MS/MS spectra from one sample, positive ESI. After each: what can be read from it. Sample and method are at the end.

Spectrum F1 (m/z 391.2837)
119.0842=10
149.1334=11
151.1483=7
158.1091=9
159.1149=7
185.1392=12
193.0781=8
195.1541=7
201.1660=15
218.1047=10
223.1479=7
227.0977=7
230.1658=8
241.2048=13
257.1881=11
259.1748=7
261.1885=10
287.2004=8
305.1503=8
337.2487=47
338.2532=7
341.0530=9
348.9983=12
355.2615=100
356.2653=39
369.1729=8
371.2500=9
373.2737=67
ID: Likely formula C24H38O4 ([M+H]+, ion C24H39O4+). Class: Steroids and steroid derivatives. Confidence 0.81. RT 3.9 min.
Chance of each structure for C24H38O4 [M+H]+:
- 3a,7k-chenodeoxy-cholic-acid, CC(CCC(=O)O)C1CCC2C3C(=O)CC4CC(O)CCC4(C)C3CCC12C: 0.07
- CC(CCC(=O)O)C1CCC2C3CC(=O)C4CC(O)CCC4(C)C3CCC12C: 0.06
- 3beta-Hydroxy-11-oxo-5beta-cholan-24-oic Acid, CC(CCC(=O)O)C1CCC2C3CCC4CC(O)CCC4(C)C3C(=O)CC12C: 0.05
- not listed: 0.82
Peak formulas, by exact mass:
- m/z 119.0842 C9H11+
- m/z 149.1334 C11H17+
- m/z 151.1483 C11H19+
- m/z 201.1660 C15H21+
- m/z 257.1881 C18H25O+
- m/z 261.1885 C17H25O2+
- m/z 287.2004 C19H27O2+
- m/z 355.2615 C24H35O2+
- m/z 373.2737 C24H37O3+

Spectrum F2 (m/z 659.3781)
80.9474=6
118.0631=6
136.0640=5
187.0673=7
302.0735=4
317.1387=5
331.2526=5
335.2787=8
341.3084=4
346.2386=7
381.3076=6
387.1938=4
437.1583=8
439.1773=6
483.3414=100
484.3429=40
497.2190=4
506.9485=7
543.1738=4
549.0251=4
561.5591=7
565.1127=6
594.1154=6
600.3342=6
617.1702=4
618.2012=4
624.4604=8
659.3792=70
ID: Ion formula probably C35H56NaO10+. Confidence 0.53. RT 4.7 min.
Peak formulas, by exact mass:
- m/z 331.2526 C18H35O5+
- m/z 335.2787 C18H39O5+
- m/z 483.3414 C29H48NaO4+
- m/z 659.3792 C35H56NaO10+ precursor

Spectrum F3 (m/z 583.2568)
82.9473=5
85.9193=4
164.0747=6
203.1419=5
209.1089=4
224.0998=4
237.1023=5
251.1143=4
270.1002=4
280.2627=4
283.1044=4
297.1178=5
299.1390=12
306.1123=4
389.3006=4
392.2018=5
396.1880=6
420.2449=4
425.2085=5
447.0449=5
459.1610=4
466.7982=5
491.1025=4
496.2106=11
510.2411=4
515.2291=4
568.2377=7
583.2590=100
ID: Ion formula probably C33H35N4O6+. This scan alone may not settle the call. Confidence 0.74. RT 4.0 min.
Peak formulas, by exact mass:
- m/z 209.1089 C14H13N2+
- m/z 237.1023 C15H13N2O+
- m/z 251.1143 C11H15N4O3+
- m/z 283.1044 C11H15N4O5+
- m/z 297.1178 C12H17N4O5+
- m/z 420.2449 C29H30N3+
- m/z 496.2106 C31H30NO5+
- m/z 510.2411 C31H32N3O4+
- m/z 515.2291 C29H31N4O5+
- m/z 583.2590 C33H35N4O6+ precursor

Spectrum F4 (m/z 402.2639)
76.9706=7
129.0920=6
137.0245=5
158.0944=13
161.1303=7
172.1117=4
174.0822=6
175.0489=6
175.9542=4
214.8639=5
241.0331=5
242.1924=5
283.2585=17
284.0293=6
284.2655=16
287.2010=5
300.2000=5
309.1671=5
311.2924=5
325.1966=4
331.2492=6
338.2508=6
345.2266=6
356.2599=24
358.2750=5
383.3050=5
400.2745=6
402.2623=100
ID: Precursor loses CO2 to 358.2750, CH2O2 to 356.2599, CH2O2 + H2O to 338.2508. RT 4.6 min.

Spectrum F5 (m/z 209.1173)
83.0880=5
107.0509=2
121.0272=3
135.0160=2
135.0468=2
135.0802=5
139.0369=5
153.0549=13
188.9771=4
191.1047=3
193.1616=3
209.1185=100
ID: Likely formula C12H16O3 ([M+H]+, ion C12H17O3+). RT 3.8 min.

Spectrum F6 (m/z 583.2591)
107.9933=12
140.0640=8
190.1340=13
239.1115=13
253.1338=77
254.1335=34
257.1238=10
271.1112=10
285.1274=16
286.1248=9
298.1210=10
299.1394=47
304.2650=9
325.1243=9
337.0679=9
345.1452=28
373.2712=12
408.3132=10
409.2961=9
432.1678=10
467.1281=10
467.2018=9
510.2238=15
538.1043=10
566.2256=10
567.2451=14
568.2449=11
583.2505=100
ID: Ion formula probably C33H35N4O6+. This scan alone may not settle the call. Confidence 0.75. RT 4.0 min.
Peak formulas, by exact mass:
- m/z 107.9933 CH2NO5+
- m/z 190.1340 C11H16N3+
- m/z 253.1338 C16H17N2O+
- m/z 254.1335 C8H20N3O6+
- m/z 257.1238 C10H17N4O4+
- m/z 286.1248 C20H16NO+
- m/z 299.1394 C17H19N2O3+
- m/z 325.1243 C23H17O2+
- m/z 337.0679 C19H13O6+
- m/z 345.1452 C18H21N2O5+
- m/z 467.1281 C27H19N2O6+
- m/z 467.2018 C29H27N2O4+
- m/z 510.2238 C32H32NO5+
- m/z 566.2256 C33H32N3O6+
- m/z 583.2505 C33H35N4O6+ precursor

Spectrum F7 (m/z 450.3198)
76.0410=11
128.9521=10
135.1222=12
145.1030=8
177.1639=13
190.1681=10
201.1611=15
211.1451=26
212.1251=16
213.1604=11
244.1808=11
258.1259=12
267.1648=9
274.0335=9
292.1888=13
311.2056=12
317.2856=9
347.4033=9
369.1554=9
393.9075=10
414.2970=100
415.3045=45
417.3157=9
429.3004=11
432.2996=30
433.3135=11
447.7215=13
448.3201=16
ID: Tentatively glycodeoxycholic acid, CC(CCC(=O)NCC(=O)O)C1CCC2C3CCC4CC(O)CCC4(C)C3CC(O)C12C (C26H43NO5, [M+H]+). Much of the strong signal is not assigned to this ion. RT 3.8 min.

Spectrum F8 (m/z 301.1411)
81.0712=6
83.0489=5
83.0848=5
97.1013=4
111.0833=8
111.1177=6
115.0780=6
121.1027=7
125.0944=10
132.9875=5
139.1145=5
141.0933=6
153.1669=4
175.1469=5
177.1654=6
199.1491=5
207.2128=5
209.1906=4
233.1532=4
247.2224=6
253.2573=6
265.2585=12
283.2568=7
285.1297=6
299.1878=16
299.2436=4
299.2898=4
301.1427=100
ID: Ion formula probably C16H22NaO4+. This scan alone may not settle the call. RT 4.7 min.

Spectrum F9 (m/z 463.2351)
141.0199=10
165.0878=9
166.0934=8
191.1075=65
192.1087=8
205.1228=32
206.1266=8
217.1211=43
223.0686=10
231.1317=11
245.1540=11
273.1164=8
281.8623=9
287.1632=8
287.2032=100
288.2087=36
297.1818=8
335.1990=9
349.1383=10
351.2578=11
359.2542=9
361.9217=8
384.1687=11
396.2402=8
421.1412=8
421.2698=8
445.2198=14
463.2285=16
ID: Ion formula probably C25H35O8+. This scan alone may not settle the call. Confidence 0.78. RT 4.0 min.
Peak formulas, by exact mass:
- m/z 141.0199 C6H5O4+
- m/z 191.1075 C12H15O2+
- m/z 205.1228 C13H17O2+
- m/z 217.1211 C14H17O2+
- m/z 245.1540 C16H21O2+
- m/z 287.1632 C18H23O3+
- m/z 287.2032 C19H27O2+
- m/z 335.1990 C23H27O2+
- m/z 445.2198 C25H33O7+
- m/z 463.2285 C25H35O8+ precursor

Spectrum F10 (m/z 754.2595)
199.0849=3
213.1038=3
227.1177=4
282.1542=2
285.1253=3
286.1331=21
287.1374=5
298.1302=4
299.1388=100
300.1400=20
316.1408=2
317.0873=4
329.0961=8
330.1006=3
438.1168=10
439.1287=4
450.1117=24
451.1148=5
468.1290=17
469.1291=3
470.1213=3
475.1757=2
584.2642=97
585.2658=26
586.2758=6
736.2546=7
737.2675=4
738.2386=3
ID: Formula candidates: C27H48NO23+ (96% of fragment height); C34H44NO18+ (97% of fragment height). RT 3.9 min.

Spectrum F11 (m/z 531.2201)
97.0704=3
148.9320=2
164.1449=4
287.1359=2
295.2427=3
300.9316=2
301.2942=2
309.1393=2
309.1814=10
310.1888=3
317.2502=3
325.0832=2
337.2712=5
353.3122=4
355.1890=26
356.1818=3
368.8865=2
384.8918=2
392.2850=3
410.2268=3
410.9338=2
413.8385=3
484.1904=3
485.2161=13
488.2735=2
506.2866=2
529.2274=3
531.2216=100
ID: Ion formula probably C26H36NaO10+. Confidence 0.56. RT 3.8 min.
Peak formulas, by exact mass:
- m/z 287.1359 C10H23O9+
- m/z 309.1814 C19H26NaO2+
- m/z 317.2502 C21H33O2+
- m/z 355.1890 C20H28NaO4+
- m/z 485.2161 C25H34NaO8+
- m/z 531.2216 C26H36NaO10+ precursor

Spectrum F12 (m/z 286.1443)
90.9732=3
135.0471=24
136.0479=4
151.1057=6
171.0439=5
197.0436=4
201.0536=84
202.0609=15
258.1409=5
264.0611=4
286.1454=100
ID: Composition C17H20NO3+; not identified further. Class: Benzodioxoles. This scan alone may not settle the call. Confidence 0.92. RT 4.0 min.
Peak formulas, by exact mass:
- m/z 171.0439 C11H7O2+
- m/z 201.0536 C12H9O3+
- m/z 286.1454 C17H20NO3+ precursor

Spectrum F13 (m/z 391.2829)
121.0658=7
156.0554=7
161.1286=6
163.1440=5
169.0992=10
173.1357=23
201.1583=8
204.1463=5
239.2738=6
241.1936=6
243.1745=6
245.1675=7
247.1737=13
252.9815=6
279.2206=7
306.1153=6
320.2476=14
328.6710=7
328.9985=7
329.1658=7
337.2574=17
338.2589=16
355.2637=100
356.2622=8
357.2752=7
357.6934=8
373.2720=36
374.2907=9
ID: Likely formula C24H38O4 ([M+H]+, ion C24H39O4+). Class: Steroids and steroid derivatives. Confidence 0.90. RT 3.9 min.
Peak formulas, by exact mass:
- m/z 121.0658 C8H9O+
- m/z 239.2738 C17H35+
- m/z 241.1936 C18H25+
- m/z 243.1745 C17H23O+
- m/z 337.2574 C24H33O+
- m/z 355.2637 C24H35O2+
- m/z 373.2720 C24H37O3+

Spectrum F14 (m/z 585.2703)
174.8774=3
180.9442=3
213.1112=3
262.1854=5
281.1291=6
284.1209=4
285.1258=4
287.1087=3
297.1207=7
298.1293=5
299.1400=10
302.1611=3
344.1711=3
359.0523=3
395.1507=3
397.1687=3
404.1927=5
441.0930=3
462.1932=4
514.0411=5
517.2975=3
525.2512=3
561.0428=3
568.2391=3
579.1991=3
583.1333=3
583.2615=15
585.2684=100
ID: Ion formula probably C33H37N4O6+. Class: Tetrapyrroles and derivatives. Confidence 0.66. RT 3.8 min.
Peak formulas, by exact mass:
- m/z 281.1291 C17H17N2O2+
- m/z 284.1209 C19H14N3+
- m/z 287.1087 C20H15O2+
- m/z 298.1293 C14H20NO6+
- m/z 299.1400 C17H19N2O3+
- m/z 302.1611 C14H24NO6+
- m/z 359.0523 C21H11O6+
- m/z 462.1932 C27H28NO6+
- m/z 525.2512 C31H33N4O4+
- m/z 568.2391 C33H34N3O6+
- m/z 585.2684 C33H37N4O6+ precursor

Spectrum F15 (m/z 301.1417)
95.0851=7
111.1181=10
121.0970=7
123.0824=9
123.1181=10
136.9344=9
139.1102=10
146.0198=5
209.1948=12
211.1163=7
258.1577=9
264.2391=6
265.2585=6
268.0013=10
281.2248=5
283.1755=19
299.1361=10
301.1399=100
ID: Ion formula probably C16H22NaO4+. This scan alone may not settle the call. RT 4.7 min.

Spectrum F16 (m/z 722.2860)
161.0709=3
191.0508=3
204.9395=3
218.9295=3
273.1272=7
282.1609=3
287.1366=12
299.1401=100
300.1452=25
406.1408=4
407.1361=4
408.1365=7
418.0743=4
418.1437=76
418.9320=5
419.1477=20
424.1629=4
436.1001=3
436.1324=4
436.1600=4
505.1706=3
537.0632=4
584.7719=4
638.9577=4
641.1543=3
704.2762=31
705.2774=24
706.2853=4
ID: Formula candidates: C31H48NO18+ (88% of fragment height); C38H44NO13+ (91% of fragment height). If right, neutral C31H47NO18, [M+H]+. Under C31H48NO18+: fragment formulas: 704.2762 C31H46NO17+, 436.1600 C21H26NO9+, 408.1365 C12H26NO14+, 287.1366 C10H23O9+, 273.1272 C20H17O+. Precursor loses H2O to 704.2762. RT 3.9 min.

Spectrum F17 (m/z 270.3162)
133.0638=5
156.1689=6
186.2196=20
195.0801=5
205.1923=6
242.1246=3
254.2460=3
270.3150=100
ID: Ion formula probably C18H40N+. RT 4.1 min.

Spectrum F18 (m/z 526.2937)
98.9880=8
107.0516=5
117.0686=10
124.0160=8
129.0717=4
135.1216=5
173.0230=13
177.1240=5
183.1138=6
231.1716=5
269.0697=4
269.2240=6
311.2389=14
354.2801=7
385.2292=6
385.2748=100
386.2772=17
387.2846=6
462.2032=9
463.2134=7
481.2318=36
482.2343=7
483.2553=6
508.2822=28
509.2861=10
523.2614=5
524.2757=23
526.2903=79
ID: A weak lead: LPE 22:6, C27H44NO7P, [M+H]+. Confidence 0.66. RT 4.2 min.
Peak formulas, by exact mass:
- m/z 117.0686 C9H9+
- m/z 124.0160 C2H7NO3P+
- m/z 129.0717 C10H9+
- m/z 183.1138 C7H20O3P+
- m/z 269.2240 C20H29+
- m/z 385.2748 C25H37O3+
- m/z 481.2318 C25H38O7P+
- m/z 483.2553 C25H40O7P+
- m/z 508.2822 C27H43NO6P+
- m/z 526.2903 C27H45NO7P+ precursor

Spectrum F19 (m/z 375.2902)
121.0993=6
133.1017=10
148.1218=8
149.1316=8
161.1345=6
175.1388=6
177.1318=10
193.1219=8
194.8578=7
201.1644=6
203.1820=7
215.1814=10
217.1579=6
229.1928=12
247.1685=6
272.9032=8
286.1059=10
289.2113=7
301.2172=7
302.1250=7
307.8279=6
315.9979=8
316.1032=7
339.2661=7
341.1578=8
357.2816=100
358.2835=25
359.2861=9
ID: Likely formula C24H38O3 ([M+H]+, ion C24H39O3+). Class: Steroids and steroid derivatives. Confidence 0.81. RT 4.1 min.
Peak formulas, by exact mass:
- m/z 133.1017 C10H13+
- m/z 149.1316 C11H17+
- m/z 161.1345 C12H17+
- m/z 193.1219 C12H17O2+
- m/z 201.1644 C15H21+
- m/z 203.1820 C15H23+
- m/z 215.1814 C16H23+
- m/z 217.1579 C15H21O+
- m/z 247.1685 C16H23O2+
- m/z 301.2172 C20H29O2+
- m/z 339.2661 C24H35O+
- m/z 357.2816 C24H37O2+

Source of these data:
Species: Homo sapiens
Acquired on: maXis
Preparation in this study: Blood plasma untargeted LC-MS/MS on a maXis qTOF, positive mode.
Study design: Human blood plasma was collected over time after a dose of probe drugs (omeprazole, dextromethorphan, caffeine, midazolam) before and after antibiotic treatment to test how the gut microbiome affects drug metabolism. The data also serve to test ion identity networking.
Clinical group: after antibiotics
Material: blood plasma
Time: 480 min after dosing
Treatment: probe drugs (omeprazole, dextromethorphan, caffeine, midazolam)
Method: LC-MS/MS positive mode maXis
Title: INN - Drug Metabolism Blood
MassIVE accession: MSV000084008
